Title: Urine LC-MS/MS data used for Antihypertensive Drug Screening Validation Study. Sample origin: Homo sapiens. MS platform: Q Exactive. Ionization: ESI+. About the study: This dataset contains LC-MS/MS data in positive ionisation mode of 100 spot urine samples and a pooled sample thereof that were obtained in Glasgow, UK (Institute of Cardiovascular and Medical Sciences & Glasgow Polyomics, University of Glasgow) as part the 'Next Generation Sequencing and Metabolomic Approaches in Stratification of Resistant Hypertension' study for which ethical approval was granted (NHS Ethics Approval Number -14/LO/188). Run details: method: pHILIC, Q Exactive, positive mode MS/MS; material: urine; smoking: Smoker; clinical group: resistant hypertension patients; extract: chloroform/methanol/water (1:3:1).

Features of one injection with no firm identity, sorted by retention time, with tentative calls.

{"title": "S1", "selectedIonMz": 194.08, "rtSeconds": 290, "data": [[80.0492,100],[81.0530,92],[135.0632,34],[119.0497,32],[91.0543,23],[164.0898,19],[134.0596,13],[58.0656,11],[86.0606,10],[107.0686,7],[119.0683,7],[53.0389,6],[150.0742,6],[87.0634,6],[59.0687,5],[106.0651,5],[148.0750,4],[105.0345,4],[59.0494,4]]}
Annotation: Small ions: 134.0596 C8H8NO+, 91.0543 C7H7+, 80.0492 C5H6N+, 58.0656 C3H8N+, 53.0389 C4H5+. Often a marker: 91.0543 (benzyl or tropylium); isomers are possible. No confident formula. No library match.

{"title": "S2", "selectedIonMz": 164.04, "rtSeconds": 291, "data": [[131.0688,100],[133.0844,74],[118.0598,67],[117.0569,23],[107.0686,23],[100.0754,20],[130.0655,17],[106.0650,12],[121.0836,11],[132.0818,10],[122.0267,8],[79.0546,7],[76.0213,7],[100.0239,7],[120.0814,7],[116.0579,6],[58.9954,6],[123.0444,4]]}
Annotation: No confident formula. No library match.

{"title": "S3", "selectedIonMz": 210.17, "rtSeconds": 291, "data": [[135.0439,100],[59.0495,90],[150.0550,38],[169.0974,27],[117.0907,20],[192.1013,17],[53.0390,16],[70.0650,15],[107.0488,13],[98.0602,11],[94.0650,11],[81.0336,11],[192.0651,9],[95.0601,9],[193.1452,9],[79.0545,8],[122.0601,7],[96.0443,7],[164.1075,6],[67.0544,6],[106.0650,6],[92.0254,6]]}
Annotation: Small ions: 95.0601 C5H7N2+. No confident formula. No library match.

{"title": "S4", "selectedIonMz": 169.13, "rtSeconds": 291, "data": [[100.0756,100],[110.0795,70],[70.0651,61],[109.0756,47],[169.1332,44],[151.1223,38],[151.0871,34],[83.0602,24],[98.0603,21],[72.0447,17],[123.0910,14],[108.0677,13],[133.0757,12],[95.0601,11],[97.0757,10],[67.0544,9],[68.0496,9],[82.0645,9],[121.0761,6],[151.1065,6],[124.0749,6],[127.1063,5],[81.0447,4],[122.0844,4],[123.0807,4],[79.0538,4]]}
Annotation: Small ions: 109.0756 C6H9N2+, 97.0757 C5H9N2+, 95.0601 C5H7N2+. No confident formula. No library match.

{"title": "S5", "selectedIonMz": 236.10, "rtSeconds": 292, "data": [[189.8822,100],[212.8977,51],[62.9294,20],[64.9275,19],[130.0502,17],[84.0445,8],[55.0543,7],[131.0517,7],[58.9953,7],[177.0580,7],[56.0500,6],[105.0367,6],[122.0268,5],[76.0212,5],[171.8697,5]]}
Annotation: Small ions: 130.0502 C5H8NO3+, 84.0445 C4H6NO+, 56.0500 C3H6N+, 55.0543 C4H7+. No confident formula. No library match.

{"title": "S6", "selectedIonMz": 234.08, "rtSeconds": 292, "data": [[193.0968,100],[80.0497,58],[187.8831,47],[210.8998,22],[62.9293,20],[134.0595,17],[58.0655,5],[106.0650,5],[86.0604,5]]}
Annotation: Likely inorganic or metal-containing ion. A better scan would help confirm this.

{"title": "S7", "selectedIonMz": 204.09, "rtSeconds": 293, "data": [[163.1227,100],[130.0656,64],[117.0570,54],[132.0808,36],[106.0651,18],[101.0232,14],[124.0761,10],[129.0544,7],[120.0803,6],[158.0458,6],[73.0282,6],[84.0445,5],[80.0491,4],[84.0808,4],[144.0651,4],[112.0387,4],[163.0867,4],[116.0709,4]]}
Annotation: Small ions: 132.0808 C9H10N+, 130.0656 C9H8N+, 124.0761 C7H10NO+, 84.0445 C4H6NO+. Often a marker: 130.0656 (indole methylene); isomers are possible. No confident formula. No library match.

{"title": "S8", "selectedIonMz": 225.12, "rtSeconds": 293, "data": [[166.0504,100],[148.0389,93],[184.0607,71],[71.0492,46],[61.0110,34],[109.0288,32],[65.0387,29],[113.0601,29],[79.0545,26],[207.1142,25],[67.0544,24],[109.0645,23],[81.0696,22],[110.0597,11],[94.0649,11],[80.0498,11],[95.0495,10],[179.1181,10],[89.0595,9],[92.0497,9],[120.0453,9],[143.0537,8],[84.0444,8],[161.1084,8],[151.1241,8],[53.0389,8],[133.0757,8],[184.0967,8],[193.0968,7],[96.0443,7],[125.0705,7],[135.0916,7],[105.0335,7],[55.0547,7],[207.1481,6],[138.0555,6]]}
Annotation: Small ions: 113.0601 C6H9O2+, 89.0595 C4H9O2+, 84.0444 C4H6NO+, 81.0696 C6H9+, 71.0492 C4H7O+, 67.0544 C5H7+, 55.0547 C4H7+, 53.0389 C4H5+. No confident formula. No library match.

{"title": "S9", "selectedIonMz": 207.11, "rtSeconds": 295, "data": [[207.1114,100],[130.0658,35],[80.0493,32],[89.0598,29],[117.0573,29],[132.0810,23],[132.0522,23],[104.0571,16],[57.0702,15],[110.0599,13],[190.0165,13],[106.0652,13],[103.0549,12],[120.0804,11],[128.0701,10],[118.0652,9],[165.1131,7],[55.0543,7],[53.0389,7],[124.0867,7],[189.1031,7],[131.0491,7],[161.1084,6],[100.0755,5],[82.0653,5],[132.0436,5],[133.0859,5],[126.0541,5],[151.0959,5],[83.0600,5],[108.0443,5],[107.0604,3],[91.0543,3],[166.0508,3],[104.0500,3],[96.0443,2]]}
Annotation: Small ions: 165.1131 C8H13N4+, 110.0599 C6H8NO+, 100.0755 C5H10NO+, 96.0443 C5H6NO+, 89.0598 C4H9O2+, 83.0600 C4H7N2+, 82.0653 C5H8N+, 80.0493 C5H6N+, 57.0702 C4H9+, 55.0543 C4H7+, 53.0389 C4H5+. Often a marker: 89.0598 (polyethylene glycol unit); isomers are possible. No confident formula. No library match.

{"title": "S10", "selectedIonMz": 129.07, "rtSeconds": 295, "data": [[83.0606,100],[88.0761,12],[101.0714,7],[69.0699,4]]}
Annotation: No confident formula. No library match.

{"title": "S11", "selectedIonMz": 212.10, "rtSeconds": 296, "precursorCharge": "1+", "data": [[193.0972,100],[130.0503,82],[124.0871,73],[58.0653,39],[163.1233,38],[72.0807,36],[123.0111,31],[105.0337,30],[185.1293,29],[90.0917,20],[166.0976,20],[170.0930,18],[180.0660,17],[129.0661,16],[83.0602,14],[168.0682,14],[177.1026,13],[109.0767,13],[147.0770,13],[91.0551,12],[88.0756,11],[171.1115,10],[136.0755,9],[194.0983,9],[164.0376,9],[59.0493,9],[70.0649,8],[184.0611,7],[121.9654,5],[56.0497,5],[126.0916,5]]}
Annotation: Small ions: 163.1233 C10H15N2+, 147.0770 C5H11N2O3+, 130.0503 C5H8NO3+, 129.0661 C5H9N2O2+, 90.0917 C4H12NO+, 88.0756 C4H10NO+, 83.0602 C4H7N2+, 72.0807 C4H10N+, 70.0649 C4H8N+, 59.0493 C3H7O+, 58.0653 C3H8N+, 56.0497 C3H6N+. No confident formula. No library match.

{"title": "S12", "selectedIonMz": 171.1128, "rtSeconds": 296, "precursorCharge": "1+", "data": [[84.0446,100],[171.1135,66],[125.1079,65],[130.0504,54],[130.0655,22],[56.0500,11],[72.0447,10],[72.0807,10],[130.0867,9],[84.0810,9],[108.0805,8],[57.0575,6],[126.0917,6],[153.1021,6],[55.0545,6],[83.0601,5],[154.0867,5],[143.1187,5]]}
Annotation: Small ions: 153.1021 C8H13N2O+, 130.0867 C6H12NO2+, 126.0917 C7H12NO+, 125.1079 C7H13N2+, 108.0805 C7H10N+, 84.0810 C5H10N+, 84.0446 C4H6NO+, 83.0601 C4H7N2+, 72.0807 C4H10N+, 72.0447 C3H6NO+, 56.0500 C3H6N+, 55.0545 C4H7+. Often a marker: 84.0446 (glutamate or glutamine fragment); isomers are possible. No confident formula. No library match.

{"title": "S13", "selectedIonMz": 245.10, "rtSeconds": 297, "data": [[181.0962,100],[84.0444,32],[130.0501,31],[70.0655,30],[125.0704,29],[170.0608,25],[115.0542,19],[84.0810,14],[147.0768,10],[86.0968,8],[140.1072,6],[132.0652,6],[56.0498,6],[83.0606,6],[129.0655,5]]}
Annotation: Small ions: 140.1072 C8H14NO+, 129.0655 C5H9N2O2+, 115.0542 C9H7+, 86.0968 C5H12N+, 84.0810 C5H10N+, 84.0444 C4H6NO+, 83.0606 C4H7N2+, 70.0655 C4H8N+, 56.0498 C3H6N+. Often a marker: 84.0444 (glutamate or glutamine fragment), 70.0655 (proline immonium); isomers are possible. No confident formula. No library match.

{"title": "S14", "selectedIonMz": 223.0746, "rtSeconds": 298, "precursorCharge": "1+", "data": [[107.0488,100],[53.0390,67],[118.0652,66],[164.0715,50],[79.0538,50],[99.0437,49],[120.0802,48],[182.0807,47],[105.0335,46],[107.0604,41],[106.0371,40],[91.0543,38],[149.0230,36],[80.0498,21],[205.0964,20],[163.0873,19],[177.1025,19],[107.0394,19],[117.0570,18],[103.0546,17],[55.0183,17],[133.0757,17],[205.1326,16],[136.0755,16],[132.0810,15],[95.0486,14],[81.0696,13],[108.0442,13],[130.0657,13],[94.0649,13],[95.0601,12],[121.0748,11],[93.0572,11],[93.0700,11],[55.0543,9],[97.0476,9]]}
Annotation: Small ions: 133.0757 C8H9N2+, 132.0810 C9H10N+, 130.0657 C9H8N+, 118.0652 C8H8N+, 107.0604 C6H7N2+, 107.0488 C7H7O+, 103.0546 C8H7+, 99.0437 C5H7O2+, 95.0601 C5H7N2+, 94.0649 C6H8N+, 93.0700 C7H9+, 91.0543 C7H7+, 81.0696 C6H9+, 80.0498 C5H6N+, 55.0543 C4H7+, 55.0183 C3H3O+, 53.0390 C4H5+. Often a marker: 91.0543 (benzyl or tropylium); isomers are possible. No confident formula. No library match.

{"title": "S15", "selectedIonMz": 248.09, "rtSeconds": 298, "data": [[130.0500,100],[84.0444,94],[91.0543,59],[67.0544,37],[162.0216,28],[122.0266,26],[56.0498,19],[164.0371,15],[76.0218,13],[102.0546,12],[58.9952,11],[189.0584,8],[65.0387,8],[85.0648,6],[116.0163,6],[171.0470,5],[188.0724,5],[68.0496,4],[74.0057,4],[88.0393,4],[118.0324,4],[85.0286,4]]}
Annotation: Small ions: 130.0500 C5H8NO3+, 102.0546 C4H8NO2+, 91.0543 C7H7+, 85.0648 C5H9O+, 84.0444 C4H6NO+, 67.0544 C5H7+, 65.0387 C5H5+, 56.0498 C3H6N+. Often a marker: 91.0543 (benzyl or tropylium), 84.0444 (glutamate or glutamine fragment); isomers are possible. No confident formula. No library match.
